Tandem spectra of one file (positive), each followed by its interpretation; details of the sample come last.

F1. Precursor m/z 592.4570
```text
204.087: 80 C8H14NO5+
186.076: 35 C8H12NO4+
168.066: 38 C8H10NO3+
145.102: 4 C11H13+
144.066: 22 C6H10NO3+
138.055: 100 C7H8NO2+
135.117: 6
133.101: 5
126.055: 67 C6H8NO2+
121.101: 7
119.086: 5 C9H11+
109.101: 9 C8H13+
107.086: 7 C8H11+
98.060: 5 C5H8NO+
95.086: 11 C7H11+
93.070: 8 C7H9+
84.045: 13 C4H6NO+
81.070: 12 C6H9+
```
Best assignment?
Best ion formula, uncertain: C35H62NO6+. It comes off at 6.0 min.

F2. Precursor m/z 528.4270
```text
493.390: 34 C30H53O5+
227.128: 15 C12H19O4+
209.117: 100 C12H17O3+
191.107: 83 C12H15O2+
167.107: 36 C10H15O2+
163.112: 25 C11H15O+
149.096: 29 C10H13O+
145.101: 21 C11H13+
131.086: 19 C10H11+
121.101: 18
109.101: 17 C8H13+
101.060: 25 C5H9O2+
99.044: 47 C5H7O2+
95.086: 23 C7H11+
95.049: 20 C6H7O+
83.049: 25 C5H7O+
81.070: 65 C6H9+
57.070: 15 C4H9+
```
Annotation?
Best ion formula, uncertain: C30H58NO6+. It comes off at 6.0 min.

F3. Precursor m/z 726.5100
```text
521.384: 13 C31H53O6+
483.368: 15 C28H51O6+
453.248: 22 C24H37O8+
227.128: 100 C12H19O4+
189.112: 11 C9H17O4+
163.112: 35 C11H15O+
145.101: 11 C11H13+
135.117: 20
125.096: 16
121.101: 9
109.101: 9 C8H13+
107.086: 13 C8H11+
97.101: 15 C7H13+
95.086: 16 C7H11+
93.070: 9 C7H9+
83.086: 8 C6H11+
81.070: 15 C6H9+
67.055: 8 C5H7+
```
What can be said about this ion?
C40H72NO10+; most likely C40H68O10 as [M+NH4]+. No structure assigned. It comes off at 6.0 min.

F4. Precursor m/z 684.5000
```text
183.102: 86 C10H15O3+
167.107: 42 C10H15O2+
165.091: 54 C10H13O2+
153.091: 58 C9H13O2+
149.096: 64 C10H13O+
133.101: 43
125.096: 64
123.080: 73
121.101: 50
109.101: 62 C8H13+
109.065: 56 C7H9O+
107.086: 54 C8H11+
99.044: 91 C5H7O2+
97.101: 45 C7H13+
95.086: 100 C7H11+
95.049: 64 C6H7O+
93.070: 64 C7H9+
81.070: 100 C6H9+
```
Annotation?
Best ion formula, uncertain: C38H70NO9+. Another ion of the same compound would help confirm this. It comes off at 6.0 min.

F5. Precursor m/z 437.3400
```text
437.341: 100 C30H45O2+ (precursor)
189.127: 7 C13H17O+
175.112: 9 C12H15O+
153.091: 6 C9H13O2+
149.133: 6 C11H17+
135.117: 8
133.101: 7
123.117: 7 C9H15+
121.101: 9
111.044: 6 C6H7O2+
109.101: 13 C8H13+
107.086: 9 C8H11+
95.086: 16 C7H11+
95.049: 8 C6H7O+
93.070: 9 C7H9+
81.070: 11 C6H9+
71.086: 7 C5H11+
69.070: 7 C5H9+
```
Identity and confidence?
Best ion formula, uncertain: C30H45O2+. A better scan would help confirm this. It comes off at 6.0 min.

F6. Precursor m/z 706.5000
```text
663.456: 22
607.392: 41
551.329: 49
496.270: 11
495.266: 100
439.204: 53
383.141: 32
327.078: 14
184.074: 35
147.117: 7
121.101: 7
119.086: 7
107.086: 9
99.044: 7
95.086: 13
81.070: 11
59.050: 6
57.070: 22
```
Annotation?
Low-mass fragments fit 119.086 C9H11+, 107.086 C8H11+, 95.086 C7H11+, 81.070 C6H9+, 59.050 C3H7O+, 57.070 C4H9+. No confident formula. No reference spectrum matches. It comes off at 6.0 min.

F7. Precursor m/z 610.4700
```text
311.294: 100 C20H39O2+
293.174: 37 C17H25O4+
183.102: 67 C10H15O3+
165.091: 42 C10H13O2+
153.091: 32 C9H13O2+
151.076: 34 C9H11O2+
149.096: 35 C10H13O+
145.101: 40 C11H13+
133.101: 33
121.101: 38
119.086: 40 C9H11+
111.081: 34 C7H11O+
109.065: 39 C7H9O+
107.086: 38 C8H11+
99.044: 75 C5H7O2+
95.086: 53 C7H11+
93.070: 53 C7H9+
81.070: 63 C6H9+
```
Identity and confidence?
Best ion formula, uncertain: C35H64NO7+. A better scan would help confirm this. It comes off at 6.0 min.
Ranked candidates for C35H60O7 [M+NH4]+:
  CCCCCCCCCCCCC(O)C1CCC(C(O)CCCCC(=O)CC2CCCC(CC3=CC(C)OC3=O)O2)O1 0.12
  something else 0.88

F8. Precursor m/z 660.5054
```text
625.468: 21 C36H65O8+
483.368: 22 C28H51O6+
387.238: 37 C20H35O7+
369.227: 40
313.273: 46 C19H37O3+
227.128: 58 C12H19O4+
189.112: 76 C9H17O4+
125.096: 100
109.101: 27 C8H13+
107.086: 27 C8H11+
97.101: 75 C7H13+
95.086: 29 C7H11+
83.086: 33 C6H11+
81.070: 26 C6H9+
71.086: 25 C5H11+
67.055: 22 C5H7+
57.070: 25 C4H9+
55.055: 21 C4H7+
```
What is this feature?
Best ion formula, uncertain: C36H70NO9+. It comes off at 6.0 min.

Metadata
Organism: Homo sapiens
Mass spectrometer: Q Exactive
Sample metadata: extract: ethanol-water (9:1); clinical group: healthy; method: C18 positive ESI, Q Exactive; material: feces
Dataset: Amerindians UrbanizationGradient
Repository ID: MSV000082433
